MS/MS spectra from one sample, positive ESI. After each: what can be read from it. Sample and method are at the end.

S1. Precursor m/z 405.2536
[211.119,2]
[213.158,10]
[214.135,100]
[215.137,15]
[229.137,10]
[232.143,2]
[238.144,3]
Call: [2M+Na]+ of C12H17NO; best candidate, uncertain: DEET, CCN(CC)C(=O)c1cccc(C)c1. This ion alone may not settle the call. Elutes at 4.7 min.
Peak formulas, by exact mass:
- 213.158 C9H22N2NaO2+ (C15H12 lost)
- 229.137 C14H17N2O+ (C10H17NaO lost)

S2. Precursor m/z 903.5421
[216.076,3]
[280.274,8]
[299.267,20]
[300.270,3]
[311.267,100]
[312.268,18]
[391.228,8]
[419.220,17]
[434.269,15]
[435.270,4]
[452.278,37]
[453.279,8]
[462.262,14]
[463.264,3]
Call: Tentatively the lipid LPE 16:1 (C21H42NO7P, [2M+H]+). This ion alone may not settle the call. Elutes at 6.5 min.

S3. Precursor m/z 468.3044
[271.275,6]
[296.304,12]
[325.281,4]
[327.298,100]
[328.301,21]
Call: Ion formula probably C22H47NO7P+. A better scan would help confirm this. Elutes at 7.2 min.

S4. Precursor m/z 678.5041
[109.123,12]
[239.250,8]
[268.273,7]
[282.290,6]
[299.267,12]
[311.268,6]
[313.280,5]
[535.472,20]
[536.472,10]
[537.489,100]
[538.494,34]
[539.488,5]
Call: C36H73NO8P+; most likely C36H72NO8P as [M+H]+. No structure assigned. Likely class: Glycerophospholipids. A better scan would help confirm this. Elutes at 10.0 min.
Peak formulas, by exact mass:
- 536.472 C33H62NO4+ (C3H11O4P lost)
- 537.489 C34H65O4+ (C2H8NO4P lost)

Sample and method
Listed for the study as a whole: Xanthomonas retroflexus, Paenibacillus amylolyticus
Mass spectrometer: microTOF LC
Preparation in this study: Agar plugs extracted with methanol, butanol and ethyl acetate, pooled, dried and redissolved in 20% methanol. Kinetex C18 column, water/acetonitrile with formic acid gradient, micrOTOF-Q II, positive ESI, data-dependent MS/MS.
Study design: Two co-isolated soil bacteria, Xanthomonas retroflexus and Paenibacillus amylolyticus, were spotted on agar alone or side by side. Agar plugs across the colonies and the interaction zone were extracted and analysed by LC-MS/MS metabolomics at 24 and 48 hours to see how the interaction changes the local chemistry.
This injection: time: 48 h; medium: 50% tryptic soy agar; extract: pooled methanol, butanol and ethyl acetate
Study: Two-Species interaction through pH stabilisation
